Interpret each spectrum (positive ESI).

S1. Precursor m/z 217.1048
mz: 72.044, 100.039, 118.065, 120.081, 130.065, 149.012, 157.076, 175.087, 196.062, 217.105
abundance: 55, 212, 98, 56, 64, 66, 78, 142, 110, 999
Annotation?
Low-mass fragments fit 120.081 C8H10N+, 118.065 C8H8N+, 72.044 C3H6NO+. Often a marker: 120.081 (phenylalanine immonium); isomers are possible. Retention time: 85 s.

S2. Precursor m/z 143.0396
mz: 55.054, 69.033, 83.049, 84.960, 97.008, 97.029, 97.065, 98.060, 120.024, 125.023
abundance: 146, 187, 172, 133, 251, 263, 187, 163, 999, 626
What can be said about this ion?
Low-mass fragments fit 98.060 C5H8NO+, 97.065 C6H9O+, 83.049 C5H7O+, 69.033 C4H5O+. Retention time: 83 s.

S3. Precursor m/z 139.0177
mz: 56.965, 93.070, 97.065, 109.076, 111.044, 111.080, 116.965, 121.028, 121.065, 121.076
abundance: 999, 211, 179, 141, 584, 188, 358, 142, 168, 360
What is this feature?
Unknown. Retention time: 85 s.

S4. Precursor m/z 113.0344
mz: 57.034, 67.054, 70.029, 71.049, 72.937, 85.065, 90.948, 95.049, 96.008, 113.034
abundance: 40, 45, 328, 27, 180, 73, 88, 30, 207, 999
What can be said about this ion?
Tentatively Uracil, O=c1cc[nH]c(=O)[nH]1 (C4H4N2O2, [M+H]+). Retention time: 80 s.
Peak assignments: m/z 113.034 C4H5N2O2+ precursor; m/z 96.008 C4H2NO2+ (NH3 lost); m/z 70.029 C3H4NO+ (HNCO lost); m/z 57.034 C3H5O+ (CN2O lost)
Chance of each structure for C4H4N2O2 [M+H]+: Uracil, O=c1cc[nH]c(=O)[nH]1 0.61; not listed 0.39

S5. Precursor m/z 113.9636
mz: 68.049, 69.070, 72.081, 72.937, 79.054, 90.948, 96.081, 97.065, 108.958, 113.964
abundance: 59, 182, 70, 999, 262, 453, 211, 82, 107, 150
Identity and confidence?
Probably not a sample metabolite as such: iron adduct ion, FeC2H4NO+. Retention time: 84 s.

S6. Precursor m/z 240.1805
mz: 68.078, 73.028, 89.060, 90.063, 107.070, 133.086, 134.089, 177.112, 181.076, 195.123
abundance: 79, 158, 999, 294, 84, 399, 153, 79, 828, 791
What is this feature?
Best ion formula, uncertain: C10H26NO5+. Retention time: 82 s.
Peak assignments: m/z 195.123 C8H19O5+ (C2H7N lost); m/z 177.112 C8H17O4+ (C2H9NO lost); m/z 107.070 C4H11O3+; m/z 89.060 C4H9O2+; m/z 73.028 C3H5O2+
Chance of each structure for C10H22O5 [M+NH4]+: 3,6,9,12-Tetraoxatetradecan-1-ol, CCOCCOCCOCCOCCO 0.44; not listed 0.56

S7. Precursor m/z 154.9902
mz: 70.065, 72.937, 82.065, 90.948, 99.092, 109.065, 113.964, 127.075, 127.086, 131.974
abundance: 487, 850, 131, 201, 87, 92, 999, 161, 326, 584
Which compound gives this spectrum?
Probably not a sample metabolite as such: iron adduct ion, FeC4H7N2O+. Retention time: 81 s.

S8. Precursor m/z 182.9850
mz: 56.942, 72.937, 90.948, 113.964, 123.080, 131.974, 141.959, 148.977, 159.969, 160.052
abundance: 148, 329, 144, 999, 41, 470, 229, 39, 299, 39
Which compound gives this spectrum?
Reads as inorganic or metal-containing ion. Retention time: 87 s.

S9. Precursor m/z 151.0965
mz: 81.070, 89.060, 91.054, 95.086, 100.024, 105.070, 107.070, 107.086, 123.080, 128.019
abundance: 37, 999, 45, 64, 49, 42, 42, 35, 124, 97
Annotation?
Tentatively Triethylene glycol, OCCOCCOCCO (C6H14O4, [M+H]+). Likely class: Organooxygen compounds. Retention time: 84 s.
Peak assignments: m/z 107.070 C4H11O3+ (C2H4O lost); m/z 89.060 C4H9O2+ (C2H6O2 lost)
Chance of each structure for C6H14O4 [M+H]+: Triethylene glycol, OCCOCCOCCO 0.55; not listed 0.45

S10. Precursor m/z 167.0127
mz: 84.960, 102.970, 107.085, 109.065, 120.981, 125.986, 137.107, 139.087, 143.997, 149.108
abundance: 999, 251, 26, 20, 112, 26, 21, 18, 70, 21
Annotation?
Reads as inorganic or metal-containing ion. Retention time: 82 s.

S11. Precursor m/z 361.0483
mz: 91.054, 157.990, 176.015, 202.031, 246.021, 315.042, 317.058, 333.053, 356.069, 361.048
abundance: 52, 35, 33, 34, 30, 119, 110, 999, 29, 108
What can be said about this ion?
Neutral losses: CO to 333.053, CO2 to 317.058, CH2O2 to 315.042. Low-mass fragments fit 91.054 C7H7+. Retention time: 80 s.

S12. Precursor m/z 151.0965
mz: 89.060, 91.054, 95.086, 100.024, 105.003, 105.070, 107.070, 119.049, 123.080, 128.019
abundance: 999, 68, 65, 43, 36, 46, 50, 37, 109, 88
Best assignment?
Tentatively Triethylene glycol, OCCOCCOCCO (C6H14O4, [M+H]+). Retention time: 78 s.
Peak assignments: m/z 107.070 C4H11O3+ (C2H4O lost); m/z 89.060 C4H9O2+ (C2H6O2 lost)
Chance of each structure for C6H14O4 [M+H]+: Triethylene glycol, OCCOCCOCCO 0.55; not listed 0.45

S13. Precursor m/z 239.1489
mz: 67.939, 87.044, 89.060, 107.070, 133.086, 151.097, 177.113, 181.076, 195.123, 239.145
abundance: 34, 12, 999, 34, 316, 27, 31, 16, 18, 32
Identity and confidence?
[M+H]+ of C10H22O6, probably pentaethylene glycol, OCCOCCOCCOCCOCCO. Likely class: Organooxygen compounds. Retention time: 81 s.
Peak assignments: m/z 133.086 C6H13O3+ (*CCOCCOCCO); m/z 89.060 C4H9O2+ (*CCOCCO)
Chance of each structure for C10H22O6 [M+H]+: pentaethylene glycol, OCCOCCOCCOCCOCCO 0.90; not listed 0.10

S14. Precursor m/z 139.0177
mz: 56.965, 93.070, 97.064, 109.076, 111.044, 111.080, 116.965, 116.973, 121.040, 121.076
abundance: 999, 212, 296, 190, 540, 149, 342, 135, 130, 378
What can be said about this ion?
Unassigned. Retention time: 79 s.

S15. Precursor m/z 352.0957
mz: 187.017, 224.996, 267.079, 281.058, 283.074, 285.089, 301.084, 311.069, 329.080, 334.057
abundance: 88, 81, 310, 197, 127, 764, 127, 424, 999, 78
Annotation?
Probably not a sample metabolite as such: iron adduct ion, FeC14H22N3O4+. Retention time: 82 s.

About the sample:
Source given for the study: community of bacterial strains
Mass spectrometer: Q Exactive Plus
Sample metadata: extract: ethyl acetate; material: bacterial culture ethyl acetate extract; method: Q Exactive Plus, C18, positive mode; medium: marine broth; setting: sponge inner cup
Title: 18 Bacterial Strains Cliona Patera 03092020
Tags: bacteria, marine, cliona patera
